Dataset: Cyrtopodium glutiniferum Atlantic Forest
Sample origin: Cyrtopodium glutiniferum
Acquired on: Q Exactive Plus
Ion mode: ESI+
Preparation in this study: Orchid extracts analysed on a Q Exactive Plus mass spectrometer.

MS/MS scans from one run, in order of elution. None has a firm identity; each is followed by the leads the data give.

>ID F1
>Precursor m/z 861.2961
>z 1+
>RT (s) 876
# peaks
x=72.096 y=2
x=95.900 y=2
x=205.048 y=76 "C9H10NaO4+"
x=206.051 y=4
x=423.143 y=4 "C22H24NaO7+"
x=459.162 y=3
x=556.926 y=3
x=719.250 y=4
x=861.296 y=100 "C43H50NaO17+ precursor"
Assignment: Best ion formula, uncertain: C43H50NaO17+.
Ranked candidates for C43H50O17 [M+Na]+: 13% COc1cc(C(O)C(CO)Oc2c(OC)cc(C(O)C(CO)Oc3c(OC)cc(C4Oc5c(OC)cc(C=CC=O)cc5C4CO)cc3OC)cc2OC)cc(OC)c1O (in silico); 87% other

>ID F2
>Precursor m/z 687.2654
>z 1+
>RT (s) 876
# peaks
x=69.034 y=12 "C4H5O+"
x=80.093 y=6
x=87.045 y=7 "C4H7O2+"
x=107.050 y=54 "C7H7O+"
x=108.935 y=7
x=131.049 y=14 "C9H7O+"
x=137.060 y=100 "C8H9O2+"
x=151.040 y=13 "C8H7O3+"
x=163.075 y=7 "C10H11O2+"
x=167.071 y=12 "C9H11O3+"
x=181.050 y=13 "C9H9O4+"
x=191.071 y=13 "C11H11O3+"
x=207.065 y=8
x=230.996 y=7
x=357.115 y=52 "C23H17O4+"
x=402.851 y=8
x=459.168 y=9 "C24H27O9+"
Assignment: Best ion formula, uncertain: C35H43O14+.

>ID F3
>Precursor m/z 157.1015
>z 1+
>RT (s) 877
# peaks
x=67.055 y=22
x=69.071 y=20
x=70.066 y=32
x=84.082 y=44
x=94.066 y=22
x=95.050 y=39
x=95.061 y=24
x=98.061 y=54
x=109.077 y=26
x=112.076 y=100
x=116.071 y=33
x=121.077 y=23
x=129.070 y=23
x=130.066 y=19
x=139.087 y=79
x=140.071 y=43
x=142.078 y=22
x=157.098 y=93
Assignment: Neutral losses: C2H4 to 129.070. Small ions: 129.070 C10H9+, 69.071 C5H9+.

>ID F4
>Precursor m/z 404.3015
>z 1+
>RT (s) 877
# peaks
x=81.071 y=10 "C6H9+"
x=90.056 y=41 "C3H8NO2+"
x=95.086 y=10 "C7H11+"
x=107.050 y=14 "C7H7O+"
x=137.060 y=44 "C8H9O2+"
x=151.040 y=52 "C8H7O3+"
x=157.066 y=14 "C11H9O+"
x=167.071 y=45 "C9H11O3+"
x=175.076 y=8 "C11H11O2+"
x=181.050 y=100 "C9H9O4+"
x=203.071 y=22
x=233.082 y=49
x=263.093 y=20
x=357.136 y=13
x=368.283 y=20 "C21H38NO4+"
x=369.134 y=14
x=386.293 y=13 "C21H40NO5+"
x=387.145 y=54
Assignment: Ion C21H42NO6+, likely [M+H]+ of C21H41NO6; structure open.

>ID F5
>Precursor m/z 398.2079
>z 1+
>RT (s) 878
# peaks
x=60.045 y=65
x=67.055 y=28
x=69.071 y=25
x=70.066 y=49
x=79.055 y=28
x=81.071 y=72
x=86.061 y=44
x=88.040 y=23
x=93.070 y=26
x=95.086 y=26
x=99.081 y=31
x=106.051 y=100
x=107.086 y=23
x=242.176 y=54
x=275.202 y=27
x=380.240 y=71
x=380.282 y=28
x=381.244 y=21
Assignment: Small ions: 107.086 C8H11+, 106.051 C3H8NO3+, 99.081 C6H11O+, 95.086 C7H11+, 93.070 C7H9+, 88.040 C3H6NO2+, 86.061 C4H8NO+, 79.055 C6H7+, 69.071 C5H9+, 67.055 C5H7+.

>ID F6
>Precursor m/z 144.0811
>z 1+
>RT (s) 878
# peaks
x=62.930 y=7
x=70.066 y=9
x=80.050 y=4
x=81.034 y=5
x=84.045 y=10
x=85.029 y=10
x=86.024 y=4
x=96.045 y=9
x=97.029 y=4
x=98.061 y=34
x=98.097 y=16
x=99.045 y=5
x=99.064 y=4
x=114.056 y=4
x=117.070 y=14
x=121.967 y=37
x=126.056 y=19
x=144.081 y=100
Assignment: Best ion formula, uncertain: C10H10N+.

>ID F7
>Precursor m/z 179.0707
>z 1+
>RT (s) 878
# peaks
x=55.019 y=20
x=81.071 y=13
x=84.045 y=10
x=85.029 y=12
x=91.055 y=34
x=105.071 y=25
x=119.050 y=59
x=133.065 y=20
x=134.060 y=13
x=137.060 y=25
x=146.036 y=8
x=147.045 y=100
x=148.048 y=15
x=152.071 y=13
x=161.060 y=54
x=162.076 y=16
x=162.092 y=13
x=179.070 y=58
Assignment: Neutral losses: H2O to 161.060, CH4O to 147.045, C2H2O to 137.060, C2H4O2 to 119.050. Tentative formulas, best first: C10H11O3+ 0.95. The first would be C10H10O3 as [M+H]+. Assuming C10H11O3+: assigned ions: 161.060 C10H9O2+, 147.045 C9H7O2+, 137.060 C8H9O2+, 133.065 C9H9O+, 119.050 C8H7O+, 105.071 C8H9+, 91.055 C7H7+, 85.029 C4H5O2+, 81.071 C6H9+, 55.019 C3H3O+.

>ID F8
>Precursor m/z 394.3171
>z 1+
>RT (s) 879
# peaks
x=69.034 y=19 "C4H5O+"
x=81.070 y=19 "C6H9+"
x=83.050 y=7 "C5H7O+"
x=93.071 y=9 "C7H9+"
x=95.086 y=17 "C7H11+"
x=97.066 y=7 "C6H9O+"
x=102.055 y=7 "C4H8NO2+"
x=113.097 y=16 "C7H13O+"
x=121.102 y=16 "C9H13+"
x=277.218 y=16 "C18H29O2+"
x=295.228 y=100 "C18H31O3+"
x=296.230 y=20
x=313.238 y=61
x=314.241 y=14
x=331.249 y=22
x=349.258 y=14
x=376.252 y=8
x=394.315 y=14 "C20H44NO6+ precursor"
Assignment: Best ion formula, uncertain: C20H44NO6+. Another ion of the same compound would help confirm this.

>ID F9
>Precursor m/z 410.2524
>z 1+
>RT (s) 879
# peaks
x=79.055 y=5 "C6H7+"
x=107.050 y=12 "C7H7O+"
x=120.066 y=2
x=124.052 y=2
x=139.076 y=12 "C8H11O2+"
x=151.039 y=5 "C8H7O3+"
x=167.071 y=100 "C9H11O3+"
x=168.074 y=9
x=179.071 y=4 "C10H11O3+"
x=291.195 y=5 "C16H28NaO3+"
x=309.205 y=2
x=348.253 y=12 "C19H35NNaO3+"
x=351.215 y=8 "C18H32NaO5+"
x=392.245 y=6
x=410.253 y=77 "C20H37NNaO6+ precursor"
Assignment: Best ion formula, uncertain: C20H37NNaO6+.

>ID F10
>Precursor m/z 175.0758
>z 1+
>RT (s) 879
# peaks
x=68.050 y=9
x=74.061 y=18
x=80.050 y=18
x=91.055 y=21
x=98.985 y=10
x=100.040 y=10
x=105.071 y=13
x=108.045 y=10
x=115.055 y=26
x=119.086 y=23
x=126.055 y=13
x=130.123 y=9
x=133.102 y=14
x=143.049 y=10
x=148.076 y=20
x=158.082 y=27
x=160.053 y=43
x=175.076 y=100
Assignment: The ion is C11H11O2+. Possibly formed in the source.

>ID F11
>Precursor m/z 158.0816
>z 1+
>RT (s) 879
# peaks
x=67.055 y=24 "C5H7+"
x=70.066 y=29 "C4H8N+"
x=72.045 y=43 "C3H6NO+"
x=84.082 y=34 "C5H10N+"
x=86.061 y=8 "C4H8NO+"
x=91.055 y=15
x=95.050 y=23 "C6H7O+"
x=96.045 y=8 "C5H6NO+"
x=98.061 y=29 "C5H8NO+"
x=100.076 y=25 "C5H10NO+"
x=112.076 y=61 "C6H10NO+"
x=114.055 y=20 "C5H8NO2+"
x=116.071 y=19 "C5H10NO2+"
x=117.070 y=25
x=130.065 y=15
x=131.086 y=57
x=140.071 y=33 "C7H10NO2+"
x=158.082 y=100 "C7H12NO3+ precursor"
Assignment: Ion C7H12NO3+, likely [M+H]+ of C7H11NO3; structure open.

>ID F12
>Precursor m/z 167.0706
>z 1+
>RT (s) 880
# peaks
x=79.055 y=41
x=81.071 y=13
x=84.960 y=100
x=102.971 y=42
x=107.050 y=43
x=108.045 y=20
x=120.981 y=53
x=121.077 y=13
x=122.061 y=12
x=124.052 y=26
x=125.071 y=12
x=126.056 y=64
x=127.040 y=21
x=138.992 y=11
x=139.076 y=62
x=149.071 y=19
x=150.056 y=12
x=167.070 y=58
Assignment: Best ion formula, uncertain: C9H11O3+. Much of the strong signal is not assigned to this ion.

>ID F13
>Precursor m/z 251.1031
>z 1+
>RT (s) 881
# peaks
x=59.050 y=36 "C3H7O+"
x=67.055 y=8 "C5H7+"
x=81.034 y=19 "C5H5O+"
x=81.070 y=12 "C6H9+"
x=95.086 y=18 "C7H11+"
x=98.985 y=79
x=104.108 y=14
x=158.061 y=49 "C10H8NO+"
x=161.072 y=7 "C9H9N2O+"
x=173.071 y=46 "C10H9N2O+"
x=187.087 y=37 "C11H11N2O+"
x=203.083 y=7 "C11H11N2O2+"
x=206.082 y=8 "C11H12NO3+"
x=206.155 y=12
x=215.082 y=47 "C12H11N2O2+"
x=224.092 y=12
x=233.093 y=42 "C12H13N2O3+"
x=251.104 y=100 "C12H15N2O4+ precursor"
Assignment: Best ion formula, uncertain: C12H15N2O4+.
Ranked candidates for C12H14N2O4 [M+H]+: 10% 2-(furan-2-yl)-5-(2S,3S,4-trihydroxybutyl)pyrazine, OCC(O)C(O)Cc1cnc(-c2ccco2)cn1; 10% 2-(furan-2-yl)-6-(2S,3S,4-trihydroxybutyl)pyrazine, OCC(O)C(O)Cc1cncc(-c2ccco2)n1; 80% other

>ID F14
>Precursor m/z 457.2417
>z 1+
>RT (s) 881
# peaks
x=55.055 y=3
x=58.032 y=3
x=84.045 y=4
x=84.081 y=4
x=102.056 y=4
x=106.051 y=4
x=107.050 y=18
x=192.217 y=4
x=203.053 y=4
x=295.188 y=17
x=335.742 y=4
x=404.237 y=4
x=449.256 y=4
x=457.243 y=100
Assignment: Small ions: 107.050 C7H7O+, 106.051 C3H8NO3+, 102.056 C4H8NO2+, 84.081 C5H10N+, 84.045 C4H6NO+, 55.055 C4H7+.

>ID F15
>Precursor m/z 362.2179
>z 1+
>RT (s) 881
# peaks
x=81.071 y=36 "C6H9+"
x=85.066 y=19 "C5H9O+"
x=91.055 y=19 "C7H7+"
x=93.071 y=45 "C7H9+"
x=95.086 y=45 "C7H11+"
x=97.065 y=18 "C6H9O+"
x=105.071 y=59 "C8H9+"
x=106.051 y=57
x=107.086 y=20 "C8H11+"
x=119.086 y=21 "C9H11+"
x=121.066 y=18 "C8H9O+"
x=131.087 y=18 "C10H11+"
x=159.118 y=25 "C12H15+"
x=167.071 y=18 "C9H11O3+"
x=181.086 y=100 "C10H13O3+"
x=299.222 y=18
x=309.208 y=24
x=345.170 y=18
Assignment: Best ion formula, uncertain: C17H32NO7+. This spectrum alone may not be enough to confirm it.

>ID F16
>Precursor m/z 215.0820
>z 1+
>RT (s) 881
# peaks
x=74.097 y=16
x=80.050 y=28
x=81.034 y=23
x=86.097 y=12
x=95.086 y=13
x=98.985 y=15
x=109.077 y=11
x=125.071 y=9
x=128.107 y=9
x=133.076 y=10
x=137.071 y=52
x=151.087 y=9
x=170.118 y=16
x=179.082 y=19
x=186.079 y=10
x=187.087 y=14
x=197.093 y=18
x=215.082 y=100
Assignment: The ion is C12H11N2O2+.

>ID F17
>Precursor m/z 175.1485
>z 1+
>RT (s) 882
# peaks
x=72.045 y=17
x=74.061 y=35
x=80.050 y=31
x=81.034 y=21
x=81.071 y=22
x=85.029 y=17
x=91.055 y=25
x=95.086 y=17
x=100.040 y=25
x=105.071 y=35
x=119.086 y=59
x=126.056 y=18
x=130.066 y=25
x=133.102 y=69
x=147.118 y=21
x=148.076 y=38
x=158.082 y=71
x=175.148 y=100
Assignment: Neutral losses: C2H4 to 147.118, C3H6 to 133.102, C4H8 to 119.086. Small ions: 147.118 C11H15+, 133.102 C10H13+, 119.086 C9H11+, 105.071 C8H9+, 95.086 C7H11+, 91.055 C7H7+, 81.071 C6H9+.

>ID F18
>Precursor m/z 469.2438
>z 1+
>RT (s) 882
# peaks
x=69.071 y=3
x=81.071 y=4
x=91.055 y=3
x=93.070 y=2
x=94.129 y=2
x=95.086 y=10 "C7H11+"
x=105.071 y=17 "C8H9+"
x=107.086 y=2
x=109.102 y=8 "C8H13+"
x=119.086 y=11 "C9H11+"
x=133.102 y=15 "C10H13+"
x=147.117 y=45 "C11H15+"
x=161.133 y=3
x=203.180 y=100 "C15H23+"
x=204.183 y=12
x=469.243 y=34 "C24H37O9+ precursor"
Assignment: Best ion formula, uncertain: C24H37O9+.

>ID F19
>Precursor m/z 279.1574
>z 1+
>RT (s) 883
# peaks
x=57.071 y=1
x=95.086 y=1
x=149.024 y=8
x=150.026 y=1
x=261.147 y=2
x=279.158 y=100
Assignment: Best ion formula, uncertain: C14H24NaO4+.

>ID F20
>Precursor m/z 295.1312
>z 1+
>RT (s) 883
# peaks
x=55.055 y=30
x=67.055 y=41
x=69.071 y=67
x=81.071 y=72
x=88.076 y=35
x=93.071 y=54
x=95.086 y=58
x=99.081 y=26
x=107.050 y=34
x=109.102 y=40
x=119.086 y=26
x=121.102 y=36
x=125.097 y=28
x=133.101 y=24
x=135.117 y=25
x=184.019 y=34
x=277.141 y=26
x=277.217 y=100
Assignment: Small ions: 135.117 C10H15+, 125.097 C8H13O+, 121.102 C9H13+, 119.086 C9H11+, 109.102 C8H13+, 107.050 C7H7O+, 99.081 C6H11O+, 95.086 C7H11+, 93.071 C7H9+, 88.076 C4H10NO+, 81.071 C6H9+, 67.055 C5H7+, 55.055 C4H7+.

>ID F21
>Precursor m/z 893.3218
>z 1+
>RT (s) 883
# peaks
x=205.048 y=85 "C9H10NaO4+"
x=206.052 y=6
x=439.140 y=2
x=440.144 y=3
x=453.154 y=4 "C23H26NaO8+"
x=893.323 y=100 "C44H54NaO18+ precursor"
Assignment: Best ion formula, uncertain: C44H54NaO18+.
Ranked candidates for C44H54O18 [M+Na]+: 14% COc1cc(C(O)C(CO)Oc2c(OC)cc(C3OCC4C(c5cc(OC)c(OC(CO)C(O)c6cc(OC)c(O)c(OC)c6)c(OC)c5)OCC34)cc2OC)cc(OC)c1O (in silico); 86% other

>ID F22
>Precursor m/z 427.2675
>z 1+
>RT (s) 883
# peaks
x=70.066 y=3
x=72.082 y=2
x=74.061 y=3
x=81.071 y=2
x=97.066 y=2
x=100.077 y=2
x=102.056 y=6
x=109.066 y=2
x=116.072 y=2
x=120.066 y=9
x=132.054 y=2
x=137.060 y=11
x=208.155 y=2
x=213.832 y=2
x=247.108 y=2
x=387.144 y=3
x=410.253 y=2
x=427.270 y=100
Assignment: Small ions: 137.060 C8H9O2+, 120.066 C4H10NO3+, 116.072 C5H10NO2+, 109.066 C7H9O+, 102.056 C4H8NO2+, 100.077 C5H10NO+, 74.061 C3H8NO+, 72.082 C4H10N+.

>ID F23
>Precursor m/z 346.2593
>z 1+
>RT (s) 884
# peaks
x=67.055 y=6 "C5H7+"
x=69.071 y=6 "C5H9+"
x=81.071 y=14 "C6H9+"
x=93.071 y=12 "C7H9+"
x=95.086 y=6 "C7H11+"
x=107.050 y=100 "C7H7O+"
x=107.086 y=7 "C8H11+"
x=108.053 y=12
x=121.102 y=5 "C9H13+"
x=125.097 y=6 "C8H13O+"
x=256.135 y=7
x=265.181 y=6 "C16H25O3+"
x=268.135 y=15
x=269.138 y=6
x=275.203 y=6 "C18H27O2+"
x=286.143 y=10
x=293.212 y=15 "C18H29O3+"
x=311.224 y=7 "C18H31O4+"
Assignment: Ion C18H36NO5+, likely [M+NH4]+ of C18H32O5; structure open.

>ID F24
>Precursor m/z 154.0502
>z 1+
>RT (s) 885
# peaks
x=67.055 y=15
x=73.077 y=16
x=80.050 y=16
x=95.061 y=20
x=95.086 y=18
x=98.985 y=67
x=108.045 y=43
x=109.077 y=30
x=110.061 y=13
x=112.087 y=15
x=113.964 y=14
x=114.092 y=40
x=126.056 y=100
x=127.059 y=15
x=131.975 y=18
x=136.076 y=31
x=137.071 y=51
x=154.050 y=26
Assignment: Ion C7H8NO3+, likely [M+H]+ of C7H7NO3; structure open. Much of the strong signal is not assigned to this ion.

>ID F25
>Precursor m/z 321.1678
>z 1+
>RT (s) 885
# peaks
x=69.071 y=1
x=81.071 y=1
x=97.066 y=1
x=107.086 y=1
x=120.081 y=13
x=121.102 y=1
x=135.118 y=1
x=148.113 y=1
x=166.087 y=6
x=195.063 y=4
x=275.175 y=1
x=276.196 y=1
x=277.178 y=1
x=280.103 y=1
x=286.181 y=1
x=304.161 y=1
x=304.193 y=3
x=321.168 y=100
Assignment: Small ions: 148.113 C10H14N+, 135.118 C10H15+, 121.102 C9H13+, 120.081 C8H10N+, 107.086 C8H11+, 97.066 C6H9O+, 81.071 C6H9+, 69.071 C5H9+.
